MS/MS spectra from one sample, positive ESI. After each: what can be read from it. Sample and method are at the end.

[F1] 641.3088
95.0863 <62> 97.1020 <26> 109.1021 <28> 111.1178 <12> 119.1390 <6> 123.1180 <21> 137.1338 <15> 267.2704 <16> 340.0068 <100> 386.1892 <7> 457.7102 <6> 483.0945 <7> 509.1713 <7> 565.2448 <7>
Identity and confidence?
Small ions: 137.1338 C10H17+, 123.1180 C9H15+, 111.1178 C8H15+, 109.1021 C8H13+, 97.1020 C7H13+, 95.0863 C7H11+. No formula scored well. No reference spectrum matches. RT = 3248 s

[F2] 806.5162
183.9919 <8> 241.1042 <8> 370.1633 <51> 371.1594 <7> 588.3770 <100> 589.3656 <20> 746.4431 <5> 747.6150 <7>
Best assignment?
Ion formula probably C48H69N3NaO6+. A better scan would help confirm this. RT = 3258 s

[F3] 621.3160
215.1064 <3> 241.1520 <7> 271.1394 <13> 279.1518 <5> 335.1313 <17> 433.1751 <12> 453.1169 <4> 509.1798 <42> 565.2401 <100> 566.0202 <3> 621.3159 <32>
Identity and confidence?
Ion formula C33H51O7P2+; adduct and structure open. A better scan would help confirm this. Much of the strong signal is not assigned to this ion. RT = 3291 s

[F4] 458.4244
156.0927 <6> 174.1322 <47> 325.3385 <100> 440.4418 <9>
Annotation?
Ion formula C27H56NO4+; adduct and structure open. A better scan would help confirm this. Much of the strong signal is not assigned to this ion. RT = 3293 s

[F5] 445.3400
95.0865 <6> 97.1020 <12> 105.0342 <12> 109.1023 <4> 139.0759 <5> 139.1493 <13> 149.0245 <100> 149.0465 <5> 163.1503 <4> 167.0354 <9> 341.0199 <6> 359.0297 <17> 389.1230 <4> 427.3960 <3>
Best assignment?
Small ions: 139.1493 C10H19+, 97.1020 C7H13+, 95.0865 C7H11+. No formula scored well. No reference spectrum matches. RT = 3299 s

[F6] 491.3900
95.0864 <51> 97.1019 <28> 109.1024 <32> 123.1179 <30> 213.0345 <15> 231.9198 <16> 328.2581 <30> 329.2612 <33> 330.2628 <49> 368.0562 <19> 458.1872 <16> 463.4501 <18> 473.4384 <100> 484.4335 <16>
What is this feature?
Small ions: 123.1179 C9H15+, 109.1024 C8H13+, 97.1019 C7H13+, 95.0864 C7H11+. No formula scored well. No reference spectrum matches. RT = 3326 s

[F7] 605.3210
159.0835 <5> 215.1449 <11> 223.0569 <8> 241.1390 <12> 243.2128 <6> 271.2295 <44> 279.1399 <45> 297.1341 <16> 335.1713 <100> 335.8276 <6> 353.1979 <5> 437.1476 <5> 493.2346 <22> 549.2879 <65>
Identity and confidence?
Likely Bis (2,4-di-tert-butylphenyl) pentaerythritol diphosphite, CC(C)(C)c1ccc(OP2OCC3(CO2)COP(Oc2ccc(C(C)(C)C)cc2C(C)(C)C)OC3)c(C(C)(C)C)c1 (C33H50O6P2, [M+H]+). A better scan would help confirm this. Estimated probability 0.73. RT = 3339 s.
Candidates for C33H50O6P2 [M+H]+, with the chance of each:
- Bis (2,4-di-tert-butylphenyl) pentaerythritol diphosphite, CC(C)(C)c1ccc(OP2OCC3(CO2)COP(Oc2ccc(C(C)(C)C)cc2C(C)(C)C)OC3)c(C(C)(C)C)c1 0.73
- not listed 0.27
Assigned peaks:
- 279.1399 C19H19O2+
- 271.2295 C16H31O3+
- 243.2128 C18H27+
- 215.1449 C15H19O+

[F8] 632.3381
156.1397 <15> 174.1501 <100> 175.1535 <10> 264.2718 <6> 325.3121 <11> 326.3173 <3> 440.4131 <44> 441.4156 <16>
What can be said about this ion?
Small ions: 174.1501 C9H20NO2+, 156.1397 C9H18NO+. No formula scored well. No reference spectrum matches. RT = 3345 s

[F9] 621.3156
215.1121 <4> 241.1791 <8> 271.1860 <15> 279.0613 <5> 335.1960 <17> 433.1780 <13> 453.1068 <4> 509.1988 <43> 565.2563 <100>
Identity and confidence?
Ion formula C33H51O7P2+; adduct and structure open. A better scan would help confirm this. Much of the strong signal is not assigned to this ion. RT = 3352 s

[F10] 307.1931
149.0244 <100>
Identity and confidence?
Likely formula C18H26O4 ([M+H]+, ion C18H27O4+). Estimated probability 0.98. RT = 3358 s.
Candidates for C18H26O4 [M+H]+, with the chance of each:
- Dipentyl phthalate, CCCCCOC(=O)c1ccccc1C(=O)OCCCCC 0.30
- Diisopentyl phthalate, CC(C)CCOC(=O)c1ccccc1C(=O)OCCC(C)C 0.04
- 1-O-butyl 2-O-hexyl benzene-1,2-dicarboxylate, CCCCCCOC(=O)c1ccccc1C(=O)OCCCC 0.03
- not listed 0.63
Assigned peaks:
- 149.0244 C8H5O3+

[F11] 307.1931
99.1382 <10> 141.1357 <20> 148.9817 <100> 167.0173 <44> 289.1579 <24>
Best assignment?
Ion formula C18H27O4+; adduct and structure open. A better scan would help confirm this. Much of the strong signal is not assigned to this ion. RT = 3360 s

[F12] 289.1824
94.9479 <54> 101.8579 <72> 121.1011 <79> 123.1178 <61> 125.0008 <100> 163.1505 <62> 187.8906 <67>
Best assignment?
Ion formula probably C18H25O3+. This ion alone may not settle the call. RT = 3363 s

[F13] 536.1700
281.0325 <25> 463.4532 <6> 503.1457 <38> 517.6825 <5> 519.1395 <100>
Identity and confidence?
Likely siloxane background ion. A better scan would help confirm this. Estimated probability 0.93. RT = 3364 s

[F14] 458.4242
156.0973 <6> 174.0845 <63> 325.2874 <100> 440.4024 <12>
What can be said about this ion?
Ion formula C27H56NO4+; adduct and structure open. A better scan would help confirm this. Much of the strong signal is not assigned to this ion. RT = 3367 s

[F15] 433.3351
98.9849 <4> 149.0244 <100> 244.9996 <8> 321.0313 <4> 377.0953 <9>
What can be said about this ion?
Formula candidates: C27H45O4+ (44% of fragment height). If right, neutral C27H44O4, [M+H]+. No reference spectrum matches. RT = 3379 s

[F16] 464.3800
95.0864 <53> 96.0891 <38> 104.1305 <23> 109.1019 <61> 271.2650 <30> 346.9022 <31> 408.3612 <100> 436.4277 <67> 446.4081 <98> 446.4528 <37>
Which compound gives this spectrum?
Small ions: 109.1019 C8H13+, 95.0864 C7H11+. No formula scored well. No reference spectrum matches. RT = 3400 s

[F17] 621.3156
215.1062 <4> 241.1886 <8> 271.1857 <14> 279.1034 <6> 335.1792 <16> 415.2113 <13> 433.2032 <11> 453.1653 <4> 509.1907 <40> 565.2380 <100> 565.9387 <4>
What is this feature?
Ion formula C33H51O7P2+; adduct and structure open. A better scan would help confirm this. RT = 3414 s

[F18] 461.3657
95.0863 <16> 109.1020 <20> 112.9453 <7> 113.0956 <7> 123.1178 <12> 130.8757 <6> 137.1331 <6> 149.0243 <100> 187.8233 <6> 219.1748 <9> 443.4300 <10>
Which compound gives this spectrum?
Likely formula C29H48O4 ([M+H]+, ion C29H49O4+). Estimated probability 0.87. RT = 3434 s.
Candidates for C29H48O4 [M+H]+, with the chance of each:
- 1-O-decyl 2-O-undecyl benzene-1,2-dicarboxylate, CCCCCCCCCCCOC(=O)c1ccccc1C(=O)OCCCCCCCCCC 0.19
- 2-henicosoxycarbonylbenzoic acid, CCCCCCCCCCCCCCCCCCCCCOC(=O)c1ccccc1C(=O)O 0.07
- 1-O-decyl 2-O-(9-methyldecyl) benzene-1,2-dicarboxylate, CCCCCCCCCCOC(=O)c1ccccc1C(=O)OCCCCCCCCC(C)C 0.03
- not listed 0.71
Assigned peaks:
- 149.0243 C8H5O3+
- 137.1331 C10H17+
- 123.1178 C9H15+
- 109.1020 C8H13+
- 95.0863 C7H11+

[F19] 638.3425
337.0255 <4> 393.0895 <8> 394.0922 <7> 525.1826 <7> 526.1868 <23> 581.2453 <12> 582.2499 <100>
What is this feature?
Ion formula probably C33H54NO7P2+. This ion alone may not settle the call. Much of the strong signal is not assigned to this ion. RT = 3435 s

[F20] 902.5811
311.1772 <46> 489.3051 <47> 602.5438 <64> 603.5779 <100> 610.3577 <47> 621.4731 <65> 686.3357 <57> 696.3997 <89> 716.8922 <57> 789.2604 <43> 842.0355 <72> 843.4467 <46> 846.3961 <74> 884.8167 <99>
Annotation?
Ion formula probably C47H85NO13P+. This ion alone may not settle the call. RT = 3442 s

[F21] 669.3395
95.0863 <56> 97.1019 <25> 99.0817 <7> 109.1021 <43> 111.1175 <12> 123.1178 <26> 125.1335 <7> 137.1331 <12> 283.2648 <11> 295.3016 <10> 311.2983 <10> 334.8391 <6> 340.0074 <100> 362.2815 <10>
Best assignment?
Ion formula probably C34H55O9P2+. The call may need more than this one scan. Estimated probability 0.54. RT = 3463 s.
Assigned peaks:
- 340.0074 C17H10O4P2+•
- 295.3016 C20H39O+
- 283.2648 C18H35O2+
- 137.1331 C10H17+
- 125.1335 C9H17+
- 123.1178 C9H15+
- 111.1175 C8H15+
- 109.1021 C8H13+
- 99.0817 C6H11O+
- 97.1019 C7H13+
- 95.0863 C7H11+

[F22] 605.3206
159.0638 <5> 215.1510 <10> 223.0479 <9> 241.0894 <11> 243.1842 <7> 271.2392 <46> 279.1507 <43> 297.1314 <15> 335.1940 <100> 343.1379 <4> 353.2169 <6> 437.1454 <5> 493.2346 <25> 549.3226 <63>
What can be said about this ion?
Ion formula C33H51O6P2+; adduct and structure open. A better scan would help confirm this. RT = 3471 s

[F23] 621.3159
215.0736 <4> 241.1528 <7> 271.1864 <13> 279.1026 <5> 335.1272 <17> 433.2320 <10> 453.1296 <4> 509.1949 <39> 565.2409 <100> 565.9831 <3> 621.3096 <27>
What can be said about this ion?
Ion formula C33H51O7P2+; adduct and structure open. A better scan would help confirm this. Much of the strong signal is not assigned to this ion. RT = 3475 s

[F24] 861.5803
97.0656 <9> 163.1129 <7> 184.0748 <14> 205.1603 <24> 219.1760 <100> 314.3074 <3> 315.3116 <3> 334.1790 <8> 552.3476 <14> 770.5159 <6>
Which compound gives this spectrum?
Small ions: 163.1129 C11H15O+, 97.0656 C6H9O+. No formula scored well. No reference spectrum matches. RT = 3476 s

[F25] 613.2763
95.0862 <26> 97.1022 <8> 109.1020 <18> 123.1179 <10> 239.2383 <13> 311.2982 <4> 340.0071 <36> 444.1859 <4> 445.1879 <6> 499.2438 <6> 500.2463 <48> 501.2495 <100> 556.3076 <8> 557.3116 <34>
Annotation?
Small ions: 123.1179 C9H15+, 109.1020 C8H13+, 97.1022 C7H13+, 95.0862 C7H11+. No formula scored well. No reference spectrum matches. RT = 3485 s

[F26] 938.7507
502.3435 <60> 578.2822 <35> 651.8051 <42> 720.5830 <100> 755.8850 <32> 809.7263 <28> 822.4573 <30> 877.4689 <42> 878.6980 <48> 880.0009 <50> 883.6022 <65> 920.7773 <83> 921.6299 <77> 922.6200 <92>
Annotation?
Ion formula probably C58H100NO8+. This ion alone may not settle the call. RT = 3490 s

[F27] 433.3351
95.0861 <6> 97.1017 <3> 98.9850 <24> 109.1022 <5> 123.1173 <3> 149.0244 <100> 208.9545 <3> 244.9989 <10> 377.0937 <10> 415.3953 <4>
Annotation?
Formula candidates: C27H45O4+ (46% of fragment height). If right, neutral C27H44O4, [M+H]+. Under C27H45O4+: fragment formulas: 149.0244 C8H5O3+, 109.1022 C8H13+, 95.0861 C7H11+. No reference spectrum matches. RT = 3503 s

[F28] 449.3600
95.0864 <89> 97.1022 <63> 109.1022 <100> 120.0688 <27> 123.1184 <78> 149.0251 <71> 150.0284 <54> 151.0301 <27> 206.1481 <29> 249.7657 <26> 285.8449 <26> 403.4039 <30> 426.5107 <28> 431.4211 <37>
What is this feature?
Small ions: 123.1184 C9H15+, 109.1022 C8H13+, 97.1022 C7H13+, 95.0864 C7H11+. No formula scored well. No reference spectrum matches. RT = 3514 s

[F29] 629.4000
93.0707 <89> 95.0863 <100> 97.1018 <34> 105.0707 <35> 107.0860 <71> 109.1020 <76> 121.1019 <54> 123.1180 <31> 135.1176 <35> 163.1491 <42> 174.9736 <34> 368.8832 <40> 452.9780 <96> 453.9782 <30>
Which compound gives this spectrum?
Small ions: 163.1491 C12H19+, 135.1176 C10H15+, 123.1180 C9H15+, 121.1019 C9H13+, 109.1020 C8H13+, 107.0860 C8H11+, 105.0707 C8H9+, 97.1018 C7H13+, 95.0863 C7H11+, 93.0707 C7H9+. No formula scored well. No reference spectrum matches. RT = 3534 s

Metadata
Organism: Mus musculus
MS platform: LTQ Orbitrap Velos
Preparation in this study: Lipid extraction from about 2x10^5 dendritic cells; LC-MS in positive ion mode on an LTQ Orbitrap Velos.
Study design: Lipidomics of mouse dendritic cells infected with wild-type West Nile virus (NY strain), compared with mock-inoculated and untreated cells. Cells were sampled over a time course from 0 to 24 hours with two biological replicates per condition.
This injection: material: dendritic cells; time: 8 h; treatment: West Nile virus wild type (WNV-NY); method: lipidomics, positive mode, LTQ Orbitrap Velos
Dataset: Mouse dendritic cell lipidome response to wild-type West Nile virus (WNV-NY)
Keywords: omics, proteomics, West Nile virus
